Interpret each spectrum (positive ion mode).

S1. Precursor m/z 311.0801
92.050 20 C6H6N+ (*c1ccc(N)cc1)
108.044 36 C6H6NO+
110.060 3
125.057 3
127.050 3
141.052 4
154.061 11 C6H8N3O2+ (*Nc1cc(OC)nc(OC)n1)
155.068 8
156.011 39 C6H6NO2S+ (*S(=O)(=O)c1ccc(N)cc1)
156.076 100 C6H10N3O2+ (*Nc1cc(OC)nc(OC)n1)
157.079 7
173.057 7
218.022 8 C6H8N3O4S+ (*S(=O)(=O)Nc1cc(OC)nc(OC)n1)
230.079 4
245.102 12 C12H13N4O2+
311.079 18 precursor
-> Likely Sulfadimethoxine, COc1cc(NS(=O)(=O)c2ccc(N)cc2)nc(OC)n1 (C12H14N4O4S, [M+H]+). Class: Benzene and substituted derivatives. Retention time: 4.4 min.
Chance of each structure for C12H14N4O4S [M+H]+: Sulfadimethoxine, COc1cc(NS(=O)(=O)c2ccc(N)cc2)nc(OC)n1: 79%; sulphamoprine, COc1cc(OC)nc(NS(=O)(=O)c2ccc(N)cc2)n1: 9%; Sulfadoxine, COc1ncnc(NS(=O)(=O)c2ccc(N)cc2)c1OC: 5%; other: 7%

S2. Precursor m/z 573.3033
155.010 14 C3H8O5P+
239.241 7
261.036 4 C6H14O9P+
313.273 100 C19H37O3+
314.277 30
315.282 5
-> Probably LPI 16:0, C25H49O12P, as [M+H]+. Retention time: 6.8 min.

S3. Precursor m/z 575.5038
81.070 7 C6H9+
83.085 5 C6H11+
85.102 5 C6H13+
95.085 6 C7H11+
107.079 5
109.100 9 C8H13+
121.101 4 C9H13+
123.116 7 C9H15+
133.101 4 C10H13+
147.117 4 C11H15+
151.147 4 C11H19+
175.149 7 C13H19+
239.234 11
263.240 16
502.329 5
575.503 100 precursor
-> Best ion formula, uncertain: C37H67O4+. Retention time: 9.2 min.

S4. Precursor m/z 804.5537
86.097 8 C5H12N+
146.981 95 C2H5NaO4P+
147.985 3
164.992 7 C2H7NaO5P+
184.073 63
185.075 4
465.235 7
575.505 5
599.503 28
600.510 11
603.535 5
621.486 67
622.490 26
623.494 8
625.517 8
745.479 59 C41H71NaO8P+
746.483 27
747.483 8
749.509 9
750.519 4
802.600 7
804.552 100 precursor
-> Likely formula C44H80NO8P ([M+Na]+, ion C44H80NNaO8P+). Class: Glycerophospholipids. Retention time: 9.5 min.

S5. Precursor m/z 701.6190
105.070 5 C8H9+
131.085 5 C10H11+
355.300 8 C25H39O+
356.307 3
367.302 3
384.326 100 C26H42NO+
385.330 27
386.333 4
401.353 47 C26H45N2O+
402.357 14
601.522 4
665.598 29 C44H77N2O2+
666.599 16
667.596 2
698.474 4
699.475 4
699.979 3
-> Best ion formula, uncertain: C44H81N2O4+. Class: Fatty Acyls. Retention time: 9.6 min.
Chance of each structure for C44H80N2O4 [M+H]+: CCCCCCC(O)CCCCCCCCCCC(=O)NCc1cccc(CNC(=O)CCCCCCCCCCC(O)CCCCCC)c1: 28%; CCCCCCC(O)CCCCCCCCCCC(=O)NCc1ccc(CNC(=O)CCCCCCCCCCC(O)CCCCCC)cc1: 17%; CCCCCCCC(O)CCCCCCCCCC(=O)NCc1cccc(CNC(=O)CCCCCCCCCC(O)CCCCCCC)c1: 3%; other: 52%

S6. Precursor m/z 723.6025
308.292 5
309.299 6
310.304 2
313.274 6 C19H37O3+
314.280 2
551.502 3
552.497 2
577.519 2
578.511 3
579.526 2
601.529 2
723.602 100 precursor
-> Best ion formula, uncertain: C44H80N2NaO4+. Another ion of the same compound would help confirm this. Retention time: 9.6 min.

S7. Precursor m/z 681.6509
100.111 7 C6H14N+
364.360 24
365.360 9
381.309 2
381.385 97 C24H49N2O+
382.389 27
383.394 4
645.629 100 C42H81N2O2+
646.634 51
647.634 7
663.639 9 C42H83N2O3+
664.637 7
681.644 6 precursor
-> Tentatively CCCCCCC(O)CCCCCCCCCCC(=O)NCCCCCCNC(=O)CCCCCCCCCCC(O)CCCCCC or a related isomer (C42H84N2O4, [M+H]+). Class: Fatty Acyls. Retention time: 9.7 min.
Chance of each structure for C42H84N2O4 [M+H]+: CCCCCCC(O)CCCCCCCCCCC(=O)NCCCCCCNC(=O)CCCCCCCCCCC(O)CCCCCC: 51%; CCCCCCCCC(O)CCCCCCCCC(=O)NCCCCCCNC(=O)CCCCCCCCC(O)CCCCCCCC: 4%; other: 45%

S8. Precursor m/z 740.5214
120.966 3
149.133 2
164.008 8
265.252 10 C18H33O+
308.295 5 C20H38NO+
339.289 6 C21H39O3+
577.522 5
578.522 2
599.506 8 C39H67O4+
600.506 4
601.520 5 C39H69O4+
603.450 3
603.535 100 C39H71O4+
604.539 25
697.480 4
740.520 6 precursor
-> Best ion formula, uncertain: C41H75NO8P+. Another ion of the same compound would help confirm this. Retention time: 10.6 min.

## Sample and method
Source given for the study: food metagenome
Mass spectrometer: maXis
Study design: Untargeted LC-MS/MS foodomics survey of many different foods (plants, meats, fish, teas, nuts) extracted with ethanol. Each sample is a different food item, so the design is a catalogue of food types rather than an intervention.
Method: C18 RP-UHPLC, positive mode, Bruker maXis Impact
Food type: Chia_seeds
Material: chia seeds- dry
Extract: ethanol
Setting: food
Dataset: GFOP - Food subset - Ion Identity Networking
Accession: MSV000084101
